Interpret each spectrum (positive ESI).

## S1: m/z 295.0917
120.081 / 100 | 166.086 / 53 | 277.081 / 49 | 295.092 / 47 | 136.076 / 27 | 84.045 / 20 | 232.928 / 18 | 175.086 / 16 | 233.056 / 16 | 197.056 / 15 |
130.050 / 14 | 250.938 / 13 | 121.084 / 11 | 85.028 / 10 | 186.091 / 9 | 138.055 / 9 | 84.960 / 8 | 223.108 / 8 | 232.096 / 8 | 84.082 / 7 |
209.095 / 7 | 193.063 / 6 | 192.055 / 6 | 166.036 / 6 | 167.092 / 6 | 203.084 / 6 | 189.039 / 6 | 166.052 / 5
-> Tentative composition C13H15N2O6+. This scan alone may not settle the call. Retention 90 s.

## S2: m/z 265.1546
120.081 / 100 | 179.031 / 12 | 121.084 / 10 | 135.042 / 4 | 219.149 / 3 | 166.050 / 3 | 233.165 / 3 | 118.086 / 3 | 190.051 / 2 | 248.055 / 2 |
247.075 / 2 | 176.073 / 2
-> Likely Phenylalanylvaline, CC(C)C(NC(=O)C(N)Cc1ccccc1)C(=O)O or a close isomer (C14H20N2O3, [M+H]+). Likely class: Carboxylic acids and derivatives. This scan alone may not settle the call. Retention 90 s.
Ranked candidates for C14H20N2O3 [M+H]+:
  Phenylalanylvaline, CC(C)C(NC(=O)C(N)Cc1ccccc1)C(=O)O, p=0.74
  not listed, p=0.26

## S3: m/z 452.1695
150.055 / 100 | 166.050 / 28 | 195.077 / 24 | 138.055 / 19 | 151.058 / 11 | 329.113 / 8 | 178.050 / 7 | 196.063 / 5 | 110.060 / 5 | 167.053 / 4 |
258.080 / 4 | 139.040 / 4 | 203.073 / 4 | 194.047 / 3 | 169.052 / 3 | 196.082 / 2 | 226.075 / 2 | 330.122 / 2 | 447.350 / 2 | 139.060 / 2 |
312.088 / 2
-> Ranked ion formulas (unconfirmed): C17H30N3O9S+, score 0.17. Low-mass fragments fit 138.055 C7H8NO2+. Retention 91 s.

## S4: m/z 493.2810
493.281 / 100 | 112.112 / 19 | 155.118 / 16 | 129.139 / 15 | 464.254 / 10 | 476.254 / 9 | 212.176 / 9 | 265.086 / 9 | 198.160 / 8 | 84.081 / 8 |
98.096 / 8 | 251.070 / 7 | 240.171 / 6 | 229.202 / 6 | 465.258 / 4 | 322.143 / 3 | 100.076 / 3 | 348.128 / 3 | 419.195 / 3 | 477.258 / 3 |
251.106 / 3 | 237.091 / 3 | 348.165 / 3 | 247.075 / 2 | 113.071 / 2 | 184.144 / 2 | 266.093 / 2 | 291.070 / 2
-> Tentatively O=C1C2c3cc(ccc3OC2c2ccc(O)cc2)C2CC(O)=NCCCN1CCCCNCCCN2 or a related isomer (C28H36N4O4, [M+H]+). Likely class: 2-arylbenzofuran flavonoids. Retention 92 s.
Ranked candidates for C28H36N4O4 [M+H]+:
  O=C1C2c3cc(ccc3OC2c2ccc(O)cc2)C2CC(O)=NCCCN1CCCCNCCCN2, p=0.42
  O=C1CC2NCCCNCCCCN(CCCN1)C(=O)C1c3c(cccc32)OC1c1ccc(O)cc1, p=0.13
  O=C1CC2NCCCNCCCCN(CCCN1)C(=O)C=Cc1ccc(O)c(c1)Oc1ccc2cc1, p=0.06
  not listed, p=0.39

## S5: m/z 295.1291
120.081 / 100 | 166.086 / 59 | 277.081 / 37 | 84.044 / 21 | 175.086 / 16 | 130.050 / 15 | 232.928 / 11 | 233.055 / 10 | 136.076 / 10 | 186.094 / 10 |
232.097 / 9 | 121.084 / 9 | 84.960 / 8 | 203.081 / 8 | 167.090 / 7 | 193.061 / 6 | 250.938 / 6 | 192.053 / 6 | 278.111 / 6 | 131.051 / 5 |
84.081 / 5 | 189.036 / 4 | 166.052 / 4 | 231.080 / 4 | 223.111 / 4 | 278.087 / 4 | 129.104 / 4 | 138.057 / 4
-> [M+H]+ of C14H18N2O5; best candidate, uncertain: Glutamylphenylalanine, NC(CCC(=O)NC(Cc1ccccc1)C(=O)O)C(=O)O. Likely class: Carboxylic acids and derivatives. Retention 92 s.
Ranked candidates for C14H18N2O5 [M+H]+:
  Glutamylphenylalanine, NC(CCC(=O)NC(Cc1ccccc1)C(=O)O)C(=O)O, p=0.58
  not listed, p=0.42

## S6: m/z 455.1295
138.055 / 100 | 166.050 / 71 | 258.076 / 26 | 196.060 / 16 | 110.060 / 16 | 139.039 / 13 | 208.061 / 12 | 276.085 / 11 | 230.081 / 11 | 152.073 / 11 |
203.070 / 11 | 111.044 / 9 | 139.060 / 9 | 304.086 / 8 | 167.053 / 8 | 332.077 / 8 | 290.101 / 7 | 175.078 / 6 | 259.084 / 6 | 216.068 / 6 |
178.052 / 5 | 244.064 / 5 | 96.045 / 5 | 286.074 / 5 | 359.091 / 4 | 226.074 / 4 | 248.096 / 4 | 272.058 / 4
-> Low-mass fragments fit 139.039 C7H7O3+, 138.055 C7H8NO2+, 111.044 C6H7O2+. Retention 92 s.

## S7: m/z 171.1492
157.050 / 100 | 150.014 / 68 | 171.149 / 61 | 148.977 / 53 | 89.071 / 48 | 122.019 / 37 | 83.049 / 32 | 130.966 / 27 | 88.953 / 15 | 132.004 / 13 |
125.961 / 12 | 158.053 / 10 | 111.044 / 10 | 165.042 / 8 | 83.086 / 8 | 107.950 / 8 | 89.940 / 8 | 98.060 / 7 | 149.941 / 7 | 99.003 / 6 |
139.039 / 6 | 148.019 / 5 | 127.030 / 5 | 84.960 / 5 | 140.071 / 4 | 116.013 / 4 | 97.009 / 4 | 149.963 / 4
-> Tentative composition C9H19N2O+. May be an in-source fragment. Some main peaks are unassigned, so the spectrum may be mixed. Retention 93 s.

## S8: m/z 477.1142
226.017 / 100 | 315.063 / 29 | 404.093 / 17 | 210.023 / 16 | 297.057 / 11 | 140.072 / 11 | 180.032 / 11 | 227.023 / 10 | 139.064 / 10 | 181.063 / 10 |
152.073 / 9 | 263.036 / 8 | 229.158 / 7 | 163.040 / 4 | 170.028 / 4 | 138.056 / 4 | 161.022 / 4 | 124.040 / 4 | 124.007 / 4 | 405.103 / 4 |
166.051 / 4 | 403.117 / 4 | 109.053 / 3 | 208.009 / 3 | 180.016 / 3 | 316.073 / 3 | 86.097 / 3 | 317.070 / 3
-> Tentative composition C18H25N2O11S+. This scan alone may not settle the call. Retention 94 s.

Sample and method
Species: Zea mays
Mass spectrometer: Q-Exactive
Study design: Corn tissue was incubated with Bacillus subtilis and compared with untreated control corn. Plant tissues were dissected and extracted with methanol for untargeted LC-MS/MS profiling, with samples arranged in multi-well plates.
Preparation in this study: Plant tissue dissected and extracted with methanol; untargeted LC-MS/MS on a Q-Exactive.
Extract: methanol
Treatment: untreated control
Material: corn plant tissue
Title: Corn-Bacillus Interaction V
Tags: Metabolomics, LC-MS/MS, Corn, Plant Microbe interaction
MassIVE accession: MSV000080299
